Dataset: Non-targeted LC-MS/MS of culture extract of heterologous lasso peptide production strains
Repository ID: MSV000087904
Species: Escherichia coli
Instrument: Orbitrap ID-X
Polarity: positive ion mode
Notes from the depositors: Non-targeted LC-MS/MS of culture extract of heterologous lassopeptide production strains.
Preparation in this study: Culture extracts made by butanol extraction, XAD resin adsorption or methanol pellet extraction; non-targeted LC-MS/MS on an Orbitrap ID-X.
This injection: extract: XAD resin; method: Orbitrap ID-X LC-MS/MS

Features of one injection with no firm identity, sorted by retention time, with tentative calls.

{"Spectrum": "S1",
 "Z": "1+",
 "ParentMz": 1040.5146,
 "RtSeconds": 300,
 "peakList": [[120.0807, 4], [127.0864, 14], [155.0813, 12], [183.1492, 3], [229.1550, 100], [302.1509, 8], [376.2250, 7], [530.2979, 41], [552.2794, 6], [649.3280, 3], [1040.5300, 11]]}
Ion formula probably C50H71N11NaO12+. This ion alone may not settle the call.
Assigned peaks: 1040.5300: C50H71N11NaO12+ precursor; 229.1550: C11H21N2O3+; 155.0813: C7H11N2O2+; 127.0864: C6H11N2O+

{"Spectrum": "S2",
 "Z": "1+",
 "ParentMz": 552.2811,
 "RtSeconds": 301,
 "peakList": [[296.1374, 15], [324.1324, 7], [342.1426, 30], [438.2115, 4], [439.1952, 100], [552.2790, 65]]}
[M+Na]+ of C27H39N5O6; a weak lead is CC(C)CC(NC(=O)C1CCCN1C(=O)C(Cc1ccccc1)NC(=O)C1CCCN1C(=O)CN)C(=O)O or something close to it.
Assigned peaks: 552.2790: C27H39N5NaO6+ precursor; 439.1952: C21H28N4NaO5+ (C6H11NO lost); 324.1324: C16H19N3NaO3+; 296.1374: C15H19N3NaO2+
Possible structures for C27H39N5O6 [M+Na]+ (probability): CCC(C)C(NC(=O)C1CCCN1C(=O)C(Cc1ccccc1)NC(=O)C1CCCN1C(=O)CN)C(=O)O: 30%; CC(C)CC(NC(=O)C1CCCN1C(=O)C(Cc1ccccc1)NC(=O)C1CCCN1C(=O)CN)C(=O)O: 19%; something else: 51%

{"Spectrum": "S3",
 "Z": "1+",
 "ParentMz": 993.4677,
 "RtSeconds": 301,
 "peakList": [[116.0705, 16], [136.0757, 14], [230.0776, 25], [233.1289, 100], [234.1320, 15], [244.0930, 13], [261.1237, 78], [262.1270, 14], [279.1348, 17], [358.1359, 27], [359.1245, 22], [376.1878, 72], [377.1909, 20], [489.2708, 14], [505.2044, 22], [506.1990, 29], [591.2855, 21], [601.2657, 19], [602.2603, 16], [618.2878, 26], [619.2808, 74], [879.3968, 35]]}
C47H65N10O14+; most likely C47H64N10O14 as [M+H]+. No structure assigned. This scan alone may not settle the call.
Assigned peaks: 879.3968: C41H55N10O12+ (C6H10O2 lost); 261.1237: C14H17N2O3+; 233.1289: C13H17N2O2+; 136.0757: C8H10NO+; 116.0705: C5H10NO2+

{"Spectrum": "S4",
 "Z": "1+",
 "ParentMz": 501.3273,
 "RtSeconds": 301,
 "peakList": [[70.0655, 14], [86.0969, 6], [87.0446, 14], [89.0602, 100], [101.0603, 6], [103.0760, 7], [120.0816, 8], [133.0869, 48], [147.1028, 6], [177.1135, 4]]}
Ion formula probably C24H45N4O7+. This scan alone may not settle the call.
Assigned peaks: 120.0816: C8H10N+; 103.0760: C5H11O2+; 101.0603: C5H9O2+; 87.0446: C4H7O2+; 86.0969: C5H12N+; 70.0655: C4H8N+

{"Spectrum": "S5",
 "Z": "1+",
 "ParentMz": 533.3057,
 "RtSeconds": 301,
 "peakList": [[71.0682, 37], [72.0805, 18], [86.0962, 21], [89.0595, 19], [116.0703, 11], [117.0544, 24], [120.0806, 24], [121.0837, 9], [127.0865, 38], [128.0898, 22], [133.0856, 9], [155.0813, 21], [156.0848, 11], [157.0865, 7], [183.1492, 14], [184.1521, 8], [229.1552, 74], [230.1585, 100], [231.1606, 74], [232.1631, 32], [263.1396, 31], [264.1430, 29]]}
By mass alone: 157.0865 C8H13O3+, 127.0865 C6H11N2O+, 120.0806 C8H10N+, 117.0544 C5H9O3+, 116.0703 C5H10NO2+, 89.0595 C4H9O2+, 86.0962 C5H12N+, 72.0805 C4H10N+. Candidate ion formulas, none certain: C29H45N2O5S+ (score 0.24, explains 81%).

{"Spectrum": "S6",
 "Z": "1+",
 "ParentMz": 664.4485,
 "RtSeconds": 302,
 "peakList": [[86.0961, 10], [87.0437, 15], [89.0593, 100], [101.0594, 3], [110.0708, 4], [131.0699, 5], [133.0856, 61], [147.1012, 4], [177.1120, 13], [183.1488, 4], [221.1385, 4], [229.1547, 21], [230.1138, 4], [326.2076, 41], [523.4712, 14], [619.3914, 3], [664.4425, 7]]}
Ion formula probably C30H66NO14+.
Assigned peaks: 664.4425: C30H66NO14+ precursor; 326.2076: C18H30O5+•; 177.1120: C8H17O4+; 147.1012: C7H15O3+; 131.0699: C6H11O3+; 89.0593: C4H9O2+; 87.0437: C4H7O2+

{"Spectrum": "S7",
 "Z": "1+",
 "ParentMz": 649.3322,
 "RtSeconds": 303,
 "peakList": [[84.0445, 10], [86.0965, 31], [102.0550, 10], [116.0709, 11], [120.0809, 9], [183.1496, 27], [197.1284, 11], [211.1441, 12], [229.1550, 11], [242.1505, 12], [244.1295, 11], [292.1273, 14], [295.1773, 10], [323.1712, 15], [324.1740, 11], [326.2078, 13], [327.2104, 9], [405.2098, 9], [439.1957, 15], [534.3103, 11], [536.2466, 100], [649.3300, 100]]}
[M+Na]+ of C32H46N6O7; a weak lead is Isoleucine, L-prolyl-phenylalanyl-prolylglycyl-prolyl-, CCC(C)C(NC(=O)C1CCCN1C(=O)CNC(=O)C1CCCN1C(=O)C(Cc1ccccc1)NC(=O)C1CCCN1)C(=O)O or something close to it. Likely class: Polypeptides. This ion alone may not settle the call.
Assigned peaks: 649.3300: C32H46N6NaO7+ precursor; 536.2466: C26H35N5NaO6+ (C6H11NO lost); 324.1740: C24H22N+; 323.1712: C15H23N4O4+; 292.1273: C12H19N3NaO4+; 244.1295: C10H18N3O4+; 229.1550: C11H21N2O3+; 211.1441: C11H19N2O2+; 197.1284: C10H17N2O2+; 183.1496: C10H19N2O+; 120.0809: C8H10N+; 116.0709: C5H10NO2+; 102.0550: C4H8NO2+; 86.0965: C5H12N+; 84.0445: C4H6NO+

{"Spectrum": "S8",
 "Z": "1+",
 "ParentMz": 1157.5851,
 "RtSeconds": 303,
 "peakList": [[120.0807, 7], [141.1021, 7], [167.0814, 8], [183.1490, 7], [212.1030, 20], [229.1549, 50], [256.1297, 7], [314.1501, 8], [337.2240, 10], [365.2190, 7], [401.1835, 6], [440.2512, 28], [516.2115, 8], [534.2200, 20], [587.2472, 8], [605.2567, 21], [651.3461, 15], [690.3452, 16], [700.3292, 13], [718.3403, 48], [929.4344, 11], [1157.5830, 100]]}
Ion formula probably C53H81N12O17+.
Assigned peaks: 1157.5830: C53H81N12O17+ precursor; 337.2240: C17H29N4O3+; 314.1501: C17H20N3O3+; 229.1549: C11H21N2O3+; 212.1030: C9H14N3O3+; 183.1490: C10H19N2O+; 167.0814: C8H11N2O2+; 141.1021: C7H13N2O+; 120.0807: C8H10N+

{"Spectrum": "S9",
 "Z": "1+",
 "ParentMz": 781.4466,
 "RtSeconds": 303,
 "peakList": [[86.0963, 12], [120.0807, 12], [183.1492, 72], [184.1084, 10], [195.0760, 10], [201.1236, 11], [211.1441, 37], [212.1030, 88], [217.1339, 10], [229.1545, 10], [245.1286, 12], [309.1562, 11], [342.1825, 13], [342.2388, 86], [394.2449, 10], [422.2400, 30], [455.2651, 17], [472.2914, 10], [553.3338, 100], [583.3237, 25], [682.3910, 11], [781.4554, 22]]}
By mass alone: 120.0807 C8H10N+, 86.0963 C5H12N+.

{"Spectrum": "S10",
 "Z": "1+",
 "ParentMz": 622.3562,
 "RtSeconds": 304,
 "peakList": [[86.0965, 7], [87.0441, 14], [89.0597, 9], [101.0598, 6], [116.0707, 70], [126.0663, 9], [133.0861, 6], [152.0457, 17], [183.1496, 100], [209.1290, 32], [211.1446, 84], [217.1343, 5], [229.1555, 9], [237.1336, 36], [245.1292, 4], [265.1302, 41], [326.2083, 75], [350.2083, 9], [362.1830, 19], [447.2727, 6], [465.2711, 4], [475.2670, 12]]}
Ion formula probably C29H48N7O8+. This ion alone may not settle the call.
Assigned peaks: 362.1830: C17H24N5O4+; 350.2083: C18H28N3O4+; 265.1302: C12H17N4O3+; 229.1555: C11H21N2O3+; 217.1343: C13H17N2O+; 211.1446: C11H19N2O2+; 209.1290: C11H17N2O2+; 183.1496: C10H19N2O+; 152.0457: C6H6N3O2+; 126.0663: C5H8N3O+; 116.0707: C5H10NO2+; 101.0598: C5H9O2+; 87.0441: C4H7O2+; 86.0965: C5H12N+

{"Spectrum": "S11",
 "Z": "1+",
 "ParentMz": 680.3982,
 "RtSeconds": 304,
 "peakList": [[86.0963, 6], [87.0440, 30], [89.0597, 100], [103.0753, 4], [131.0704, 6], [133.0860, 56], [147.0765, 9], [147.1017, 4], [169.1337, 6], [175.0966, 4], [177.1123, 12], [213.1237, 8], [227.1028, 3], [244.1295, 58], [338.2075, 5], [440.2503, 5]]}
C32H54N7O9+; most likely C32H53N7O9 as [M+H]+. No structure assigned. This scan alone may not settle the call.
Assigned peaks: 440.2503: C20H34N5O6+; 213.1237: C10H17N2O3+; 169.1337: C9H17N2O+; 147.1017: C7H15O3+; 147.0765: C5H11N2O3+; 131.0704: C6H11O3+; 103.0753: C5H11O2+; 87.0440: C4H7O2+; 86.0963: C5H12N+

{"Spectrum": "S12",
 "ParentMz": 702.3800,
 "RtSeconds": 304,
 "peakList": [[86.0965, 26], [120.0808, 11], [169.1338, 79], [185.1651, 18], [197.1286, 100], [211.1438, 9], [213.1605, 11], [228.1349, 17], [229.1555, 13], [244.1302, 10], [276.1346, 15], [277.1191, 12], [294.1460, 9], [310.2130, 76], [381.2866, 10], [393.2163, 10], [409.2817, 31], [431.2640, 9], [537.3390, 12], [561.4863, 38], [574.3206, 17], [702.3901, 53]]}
Ion formula probably C29H52N9O11+.
Assigned peaks: 409.2817: C21H37N4O4+; 310.2130: C16H28N3O3+; 276.1346: C14H18N3O3+; 229.1555: C11H21N2O3+; 228.1349: C10H18N3O3+; 213.1605: C11H21N2O2+; 211.1438: C11H19N2O2+; 197.1286: C10H17N2O2+; 185.1651: C10H21N2O+; 169.1338: C9H17N2O+; 120.0808: C8H10N+; 86.0965: C5H12N+

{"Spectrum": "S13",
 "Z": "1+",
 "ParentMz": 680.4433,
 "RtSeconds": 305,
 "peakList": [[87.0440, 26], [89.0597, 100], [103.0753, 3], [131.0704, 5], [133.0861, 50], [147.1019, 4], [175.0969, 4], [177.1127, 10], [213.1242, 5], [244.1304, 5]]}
[M+NH4]+ of C30H62O15; a weak lead is OCCOCCOCCOCCOCCOCCOCCCCOCCOCCOCCOCCOCCOCCOCCO or something close to it.
Assigned peaks: 177.1127: C8H17O4+; 147.1019: C7H15O3+; 131.0704: C6H11O3+; 89.0597: C4H9O2+; 87.0440: C4H7O2+
Possible structures for C30H62O15 [M+NH4]+ (probability): CCOCCOCCOCCOCCOCCOCCOCCOCCOCCOCCOCCOCCOCCOCCO: 30%; OCCOCCOCCOCCOCCOCCOCCCCOCCOCCOCCOCCOCCOCCOCCO: 17%; something else: 53%

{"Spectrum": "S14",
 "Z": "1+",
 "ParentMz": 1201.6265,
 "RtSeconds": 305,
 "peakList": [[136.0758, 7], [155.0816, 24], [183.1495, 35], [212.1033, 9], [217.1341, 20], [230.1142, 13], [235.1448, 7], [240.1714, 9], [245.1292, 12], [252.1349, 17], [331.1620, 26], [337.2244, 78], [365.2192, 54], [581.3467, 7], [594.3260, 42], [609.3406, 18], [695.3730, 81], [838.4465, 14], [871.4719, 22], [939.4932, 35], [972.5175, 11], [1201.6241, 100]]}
[M+H]+ of C59H84N12O15; a weak lead is CCC(C)C(NC(=O)C1CCCN1C(=O)CNC(=O)C1CCCN1C(=O)C(Cc1ccccc1)NC(=O)C1CCCN1C(=O)C(N)Cc1ccc(O)cc1)C(=O)N1CCCC1C(=O)NC(CC(N)=O)C(=O)NC(CO)C(=O)NC(CC(C)C)C(=O)O or something close to it.
Assigned peaks: 1201.6241: C59H85N12O15+ precursor; 337.2244: C17H29N4O3+; 252.1349: C12H18N3O3+; 245.1292: C14H17N2O2+; 240.1714: C12H22N3O2+; 235.1448: C13H19N2O2+; 217.1341: C13H17N2O+; 212.1033: C9H14N3O3+; 183.1495: C10H19N2O+; 155.0816: C7H11N2O2+; 136.0758: C8H10NO+

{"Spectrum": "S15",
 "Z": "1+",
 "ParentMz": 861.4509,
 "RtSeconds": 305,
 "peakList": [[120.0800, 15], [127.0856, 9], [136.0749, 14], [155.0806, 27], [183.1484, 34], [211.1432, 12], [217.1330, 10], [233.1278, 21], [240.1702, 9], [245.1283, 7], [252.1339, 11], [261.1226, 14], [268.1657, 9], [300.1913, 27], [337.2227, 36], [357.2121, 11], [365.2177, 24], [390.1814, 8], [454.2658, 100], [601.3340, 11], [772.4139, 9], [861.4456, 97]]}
Ion formula probably C44H61N8O10+.
Assigned peaks: 861.4456: C44H61N8O10+ precursor; 300.1913: C14H26N3O4+; 268.1657: C13H22N3O3+; 261.1226: C14H17N2O3+; 252.1339: C12H18N3O3+; 245.1283: C14H17N2O2+; 240.1702: C12H22N3O2+; 233.1278: C13H17N2O2+; 217.1330: C13H17N2O+; 211.1432: C11H19N2O2+; 183.1484: C10H19N2O+; 136.0749: C8H10NO+; 120.0800: C8H10N+

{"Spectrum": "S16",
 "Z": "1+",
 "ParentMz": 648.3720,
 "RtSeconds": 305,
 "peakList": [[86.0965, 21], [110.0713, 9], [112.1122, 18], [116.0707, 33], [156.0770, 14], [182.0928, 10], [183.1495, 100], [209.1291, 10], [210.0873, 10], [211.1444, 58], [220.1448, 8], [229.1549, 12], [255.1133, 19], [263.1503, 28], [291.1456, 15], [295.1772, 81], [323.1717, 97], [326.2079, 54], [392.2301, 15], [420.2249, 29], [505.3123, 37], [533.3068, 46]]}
C31H50N7O8+; most likely C31H49N7O8 as [M+H]+. No structure assigned.
Assigned peaks: 533.3068: C26H41N6O6+ (C5H9NO2 lost); 505.3123: C25H41N6O5+ (C6H9NO3 lost); 420.2249: C20H30N5O5+; 392.2301: C19H30N5O4+; 295.1772: C14H23N4O3+; 291.1456: C14H19N4O3+; 255.1133: C15H15N2O2+; 229.1549: C11H21N2O3+; 220.1448: C12H18N3O+; 211.1444: C11H19N2O2+; 210.0873: C9H12N3O3+; 209.1291: C11H17N2O2+; 183.1495: C10H19N2O+; 182.0928: C8H12N3O2+; 156.0770: C6H10N3O2+; 116.0707: C5H10NO2+; 112.1122: C7H14N+; 110.0713: C5H8N3+; 86.0965: C5H12N+

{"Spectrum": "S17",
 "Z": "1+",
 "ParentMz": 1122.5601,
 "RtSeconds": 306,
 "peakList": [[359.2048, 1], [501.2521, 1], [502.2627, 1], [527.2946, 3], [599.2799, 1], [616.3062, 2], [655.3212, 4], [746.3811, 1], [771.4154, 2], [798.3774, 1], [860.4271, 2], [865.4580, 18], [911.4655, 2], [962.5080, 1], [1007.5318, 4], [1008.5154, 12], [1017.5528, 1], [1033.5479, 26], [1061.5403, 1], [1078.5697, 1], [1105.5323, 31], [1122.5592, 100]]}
[M+Na]+ of C55H77N11O13; a weak lead is CCC(C)C(NC(=O)C1CCCN1C(=O)CNC(=O)C1CCCN1C(=O)C(Cc1ccccc1)NC(=O)C1CCCN1C(=O)C(Cc1ccc(O)cc1)NC(=O)C(N)C(C)C)C(=O)N1CCCC1C(=O)NC(CC(N)=O)C(=O)O or something close to it. This ion alone may not settle the call.
Assigned peaks: 1122.5592: C55H77N11NaO13+ precursor; 1105.5323: C55H74N10NaO13+ (NH3 lost); 1078.5697: C54H77N11NaO11+ (CO2 lost); 1061.5403: C54H74N10NaO11+ (CH3NO2 lost)

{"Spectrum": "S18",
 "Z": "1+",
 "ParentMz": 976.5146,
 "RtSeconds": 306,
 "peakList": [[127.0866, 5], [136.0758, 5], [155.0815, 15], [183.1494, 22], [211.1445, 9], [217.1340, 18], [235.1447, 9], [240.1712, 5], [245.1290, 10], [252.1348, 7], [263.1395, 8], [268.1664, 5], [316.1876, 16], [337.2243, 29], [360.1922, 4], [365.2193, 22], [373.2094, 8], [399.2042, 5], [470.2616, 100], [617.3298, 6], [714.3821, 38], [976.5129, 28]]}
C49H70N9O12+; most likely C49H69N9O12 as [M+H]+. No structure assigned.
Assigned peaks: 976.5129: C49H70N9O12+ precursor; 337.2243: C17H29N4O3+; 268.1664: C13H22N3O3+; 263.1395: C14H19N2O3+; 252.1348: C12H18N3O3+; 245.1290: C14H17N2O2+; 240.1712: C12H22N3O2+; 235.1447: C13H19N2O2+; 217.1340: C13H17N2O+; 211.1445: C11H19N2O2+; 183.1494: C10H19N2O+; 155.0815: C7H11N2O2+; 136.0758: C8H10NO+; 127.0866: C6H11N2O+

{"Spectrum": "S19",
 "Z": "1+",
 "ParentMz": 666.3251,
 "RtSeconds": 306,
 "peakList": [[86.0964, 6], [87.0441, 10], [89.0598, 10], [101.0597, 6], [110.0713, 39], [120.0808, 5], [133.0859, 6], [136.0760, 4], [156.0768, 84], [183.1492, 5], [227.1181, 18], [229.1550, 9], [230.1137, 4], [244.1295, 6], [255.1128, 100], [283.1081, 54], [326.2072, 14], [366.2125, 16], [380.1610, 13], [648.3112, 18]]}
Ion formula probably C33H44N7O8+. This ion alone may not settle the call.
Assigned peaks: 648.3112: C33H42N7O7+ (H2O lost); 380.1610: C21H22N3O4+; 283.1081: C16H15N2O3+; 255.1128: C15H15N2O2+; 229.1550: C11H21N2O3+; 227.1181: C14H15N2O+; 183.1492: C10H19N2O+; 156.0768: C6H10N3O2+; 120.0808: C8H10N+; 110.0713: C5H8N3+; 101.0597: C5H9O2+; 87.0441: C4H7O2+; 86.0964: C5H12N+

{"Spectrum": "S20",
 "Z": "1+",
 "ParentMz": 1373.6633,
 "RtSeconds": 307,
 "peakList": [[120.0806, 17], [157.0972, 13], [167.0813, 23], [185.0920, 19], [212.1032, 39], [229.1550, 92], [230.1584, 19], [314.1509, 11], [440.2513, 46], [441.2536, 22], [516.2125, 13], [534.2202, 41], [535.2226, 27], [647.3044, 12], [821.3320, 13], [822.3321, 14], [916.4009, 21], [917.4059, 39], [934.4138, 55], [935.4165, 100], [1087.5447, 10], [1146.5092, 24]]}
By mass alone: 157.0972 C7H13N2O2+, 120.0806 C8H10N+.

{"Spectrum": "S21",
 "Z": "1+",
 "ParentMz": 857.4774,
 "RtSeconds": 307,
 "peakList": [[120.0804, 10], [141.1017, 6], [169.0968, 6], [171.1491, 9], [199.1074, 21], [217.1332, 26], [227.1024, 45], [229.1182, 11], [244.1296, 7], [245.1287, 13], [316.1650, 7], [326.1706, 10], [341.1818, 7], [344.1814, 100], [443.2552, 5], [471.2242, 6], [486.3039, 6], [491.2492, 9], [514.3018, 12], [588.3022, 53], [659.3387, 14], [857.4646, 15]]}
Ion formula probably C42H65N8O11+.
Assigned peaks: 588.3022: C29H42N5O8+; 326.1706: C15H24N3O5+; 316.1650: C17H22N3O3+; 245.1287: C14H17N2O2+; 229.1182: C10H17N2O4+; 227.1024: C10H15N2O4+; 217.1332: C13H17N2O+; 199.1074: C9H15N2O3+; 171.1491: C9H19N2O+; 169.0968: C8H13N2O2+; 141.1017: C7H13N2O+; 120.0804: C8H10N+
Possible structures for C42H64N8O11 [M+H]+ (probability): CC(NC(=O)C(NC(=O)C(N)C(C)C)C(C)C)C(=O)N1CCCC1C(=O)NC(Cc1ccccc1)C(=O)N1CCCC1C(=O)NC(CCC(=O)O)C(=O)NC(C(=O)O)C(C)C (in silico): 11%; something else: 89%

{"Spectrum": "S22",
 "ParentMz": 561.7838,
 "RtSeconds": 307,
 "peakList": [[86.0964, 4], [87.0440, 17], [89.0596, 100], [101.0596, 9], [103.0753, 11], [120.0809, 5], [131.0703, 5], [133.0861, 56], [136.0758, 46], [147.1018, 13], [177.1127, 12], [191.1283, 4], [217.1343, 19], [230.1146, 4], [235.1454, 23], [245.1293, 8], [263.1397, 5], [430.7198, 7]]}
By mass alone: 147.1018 C7H15O3+, 136.0758 C8H10NO+, 120.0809 C8H10N+, 103.0753 C5H11O2+, 101.0596 C5H9O2+, 89.0596 C4H9O2+, 87.0440 C4H7O2+.
